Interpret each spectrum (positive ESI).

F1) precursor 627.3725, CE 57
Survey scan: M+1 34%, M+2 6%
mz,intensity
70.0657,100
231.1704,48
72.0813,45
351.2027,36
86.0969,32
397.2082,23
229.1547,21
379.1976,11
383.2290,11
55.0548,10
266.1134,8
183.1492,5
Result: Low-mass fragments fit 86.0969 C5H12N+, 72.0813 C4H10N+, 70.0657 C4H8N+, 55.0548 C4H7+. Possible markers: 86.0969 (leucine or isoleucine immonium), 70.0657 (proline immonium). tR 132 s.

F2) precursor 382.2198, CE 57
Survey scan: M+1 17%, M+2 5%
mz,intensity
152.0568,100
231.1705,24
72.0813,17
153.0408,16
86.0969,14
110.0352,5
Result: Low-mass fragments fit 110.0352 C4H4N3O+, 86.0969 C5H12N+, 72.0813 C4H10N+. tR 132 s.

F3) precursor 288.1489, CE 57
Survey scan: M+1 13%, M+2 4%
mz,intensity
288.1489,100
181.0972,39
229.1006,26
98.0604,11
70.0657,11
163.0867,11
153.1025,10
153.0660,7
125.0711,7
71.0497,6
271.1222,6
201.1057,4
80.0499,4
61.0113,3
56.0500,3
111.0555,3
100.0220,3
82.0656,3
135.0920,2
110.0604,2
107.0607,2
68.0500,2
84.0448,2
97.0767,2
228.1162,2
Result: C11H22N5O2S+; most likely C11H21N5O2S as [M+H]+. No structure assigned. Estimated probability 0.85. tR 132 s.
Assigned peaks: 56.0500 C3H6N+; 61.0113 C2H5S+; 68.0500 C4H6N+; 70.0657 C4H8N+; 71.0497 C4H7O+; 80.0499 C5H6N+; 82.0656 C5H8N+; 84.0448 C4H6NO+; 97.0767 C5H9N2+; 98.0604 C5H8NO+; 100.0220 C4H6NS+; 107.0607 C6H7N2+; 110.0604 C6H8NO+; 111.0555 C5H7N2O+; 125.0711 C6H9N2O+; 135.0920 C8H11N2+; 153.0660 C7H9N2O2+; 153.1025 C8H13N2O+; 163.0867 C9H11N2O+; 181.0972 C9H13N2O2+; 201.1057 C9H17N2OS+; 228.1162 C10H18N3OS+; 229.1006 C10H17N2O2S+; 271.1222 C11H19N4O2S+; 288.1489 C11H22N5O2S+ (precursor)
Chance of each structure for C11H21N5O2S [M+H]+: 18% CSCCC1NC(=O)C(CCCNC(=N)N)NC1=O (in silico); 82% none of these

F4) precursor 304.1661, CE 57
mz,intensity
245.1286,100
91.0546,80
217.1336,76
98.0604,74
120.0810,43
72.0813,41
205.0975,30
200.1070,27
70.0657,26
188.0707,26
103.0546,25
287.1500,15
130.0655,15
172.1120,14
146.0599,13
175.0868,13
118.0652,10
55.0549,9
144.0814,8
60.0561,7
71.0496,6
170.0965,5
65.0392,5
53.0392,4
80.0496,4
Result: Tentative composition C16H22N3O3+. This ion alone may not settle the call. Estimated probability 0.82. The spectrum may be mixed. tR 133 s.
Assigned peaks: 53.0392 C4H5+; 55.0549 C4H7+; 65.0392 C5H5+; 70.0657 C4H8N+; 71.0496 C4H7O+; 72.0813 C4H10N+; 80.0496 C5H6N+; 91.0546 C7H7+; 98.0604 C5H8NO+; 103.0546 C8H7+; 118.0652 C8H8N+; 120.0810 C8H10N+; 130.0655 C9H8N+; 144.0814 C10H10N+; 146.0599 C9H8NO+; 170.0965 C12H12N+; 172.1120 C12H14N+; 175.0868 C10H11N2O+; 188.0707 C11H10NO2+; 200.1070 C13H14NO+; 205.0975 C11H13N2O2+; 217.1336 C13H17N2O+; 245.1286 C14H17N2O2+

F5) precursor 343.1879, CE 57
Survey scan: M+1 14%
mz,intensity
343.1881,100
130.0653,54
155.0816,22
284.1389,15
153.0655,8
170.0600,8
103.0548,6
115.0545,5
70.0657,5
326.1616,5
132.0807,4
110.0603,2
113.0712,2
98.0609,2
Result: Tentatively NC(N)=NCCCC1NC(=O)C(Cc2c[nH]c3ccccc23)NC1=O or a related isomer (C17H22N6O2, [M+H]+). Likely class: Indoles and derivatives. Estimated probability 0.63. tR 135 s.
Assigned peaks: 70.0657 C4H8N+; 98.0609 C5H8NO+; 103.0548 C8H7+; 110.0603 C6H8NO+; 113.0712 C5H9N2O+; 115.0545 C9H7+; 130.0653 C9H8N+; 132.0807 C9H10N+; 153.0655 C7H9N2O2+; 155.0816 C7H11N2O2+; 170.0600 C11H8NO+; 284.1389 C14H16N6O+•; 326.1616 C17H20N5O2+; 343.1881 C17H23N6O2+ (precursor)
Chance of each structure for C17H22N6O2 [M+H]+: 63% NC(N)=NCCCC1NC(=O)C(Cc2c[nH]c3ccccc23)NC1=O; 37% none of these

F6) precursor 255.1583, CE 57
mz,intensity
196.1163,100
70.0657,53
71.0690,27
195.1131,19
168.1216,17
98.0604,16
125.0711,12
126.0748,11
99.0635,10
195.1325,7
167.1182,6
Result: Low-mass fragments fit 70.0657 C4H8N+. Possible markers: 70.0657 (proline immonium). The spectrum may be mixed. tR 135 s.

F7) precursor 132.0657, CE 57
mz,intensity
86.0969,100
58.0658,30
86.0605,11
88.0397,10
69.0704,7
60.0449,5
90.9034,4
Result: Tentative composition C5H10NO3+. May be an in-source fragment. Much of the strong signal is not assigned to this ion. The spectrum may be mixed. tR 135 s.

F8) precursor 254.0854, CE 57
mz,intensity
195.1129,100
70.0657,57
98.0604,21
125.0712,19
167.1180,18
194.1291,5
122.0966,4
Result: Low-mass fragments fit 98.0604 C5H8NO+, 70.0657 C4H8N+. Possible markers: 70.0657 (proline immonium). The spectrum may be mixed. tR 136 s.

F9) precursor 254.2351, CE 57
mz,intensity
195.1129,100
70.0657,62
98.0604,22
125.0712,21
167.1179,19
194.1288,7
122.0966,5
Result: No annotation. The spectrum may be mixed. tR 136 s.

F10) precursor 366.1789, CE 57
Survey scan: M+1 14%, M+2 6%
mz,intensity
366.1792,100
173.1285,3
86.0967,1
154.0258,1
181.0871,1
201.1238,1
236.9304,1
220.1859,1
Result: Tentatively Leu-Val-Pro, CC(C)CC(N)C(=O)NC(C(=O)N1CCCC1C(=O)O)C(C)C or a related isomer (C16H29N3O4, [M+K]+). Likely class: Carboxylic acids and derivatives. This ion alone may not settle the call. Estimated probability 0.51. tR 137 s.
Assigned peaks: 86.0967 C5H12N+; 154.0258 C5H4N3O3+; 173.1285 C8H17N2O2+; 181.0871 C10H13O3+; 201.1238 C9H17N2O3+; 366.1792 C16H29KN3O4+ (precursor)

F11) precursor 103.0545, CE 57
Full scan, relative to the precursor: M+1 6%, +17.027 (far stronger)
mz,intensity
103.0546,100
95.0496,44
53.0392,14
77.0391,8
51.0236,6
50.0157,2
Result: The ion is C8H7+. tR 137 s.

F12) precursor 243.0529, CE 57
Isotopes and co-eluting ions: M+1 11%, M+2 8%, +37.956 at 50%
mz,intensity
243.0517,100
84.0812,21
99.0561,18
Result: Likely Tryptophan, NC(Cc1c[nH]c2ccccc12)C(=O)O (C11H12N2O2, [M+K]+). Likely class: Indoles and derivatives. This ion alone may not settle the call. Estimated probability 0.79. tR 137 s.
Assigned peaks: 84.0812 C5H10N+; 99.0561 C4H7N2O+; 243.0517 C11H12KN2O2+ (precursor)

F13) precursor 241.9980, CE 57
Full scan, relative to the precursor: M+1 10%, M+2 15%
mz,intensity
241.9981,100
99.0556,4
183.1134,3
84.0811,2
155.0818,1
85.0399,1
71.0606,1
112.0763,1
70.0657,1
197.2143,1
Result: Unknown. tR 137 s.

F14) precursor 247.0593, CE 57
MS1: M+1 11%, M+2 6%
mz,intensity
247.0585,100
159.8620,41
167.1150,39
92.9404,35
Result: The ion is C9H12KN4O2+. This ion alone may not settle the call. tR 137 s.

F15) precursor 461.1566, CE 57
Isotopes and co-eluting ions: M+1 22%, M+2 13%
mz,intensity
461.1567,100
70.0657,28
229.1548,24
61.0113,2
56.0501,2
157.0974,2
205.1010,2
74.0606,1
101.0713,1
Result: Tentative formulas, best first: C23H29N2O4S2+, score 0.59. The first would be C23H28N2O4S2 as [M+H]+. Under C23H29N2O4S2+: fragments: 229.1548 C11H21N2O3+, 157.0974 C7H13N2O2+, 101.0713 C4H9N2O+, 74.0606 C3H8NO+, 70.0657 C4H8N+, 61.0113 C2H5S+, 56.0501 C3H6N+. tR 137 s.

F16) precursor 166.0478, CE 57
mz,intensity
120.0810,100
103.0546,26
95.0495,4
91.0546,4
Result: Not annotated. The spectrum may be mixed. tR 138 s.

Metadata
MS platform: Thermo Q Exactive HF hybrid Orbitrap
Run type: pooled QC
Sample: chromatography: HILIC; ACQUITY UPLC BEH Amide (150 x 2.1mm,1.7um); material: Media; factor: Pool
Study: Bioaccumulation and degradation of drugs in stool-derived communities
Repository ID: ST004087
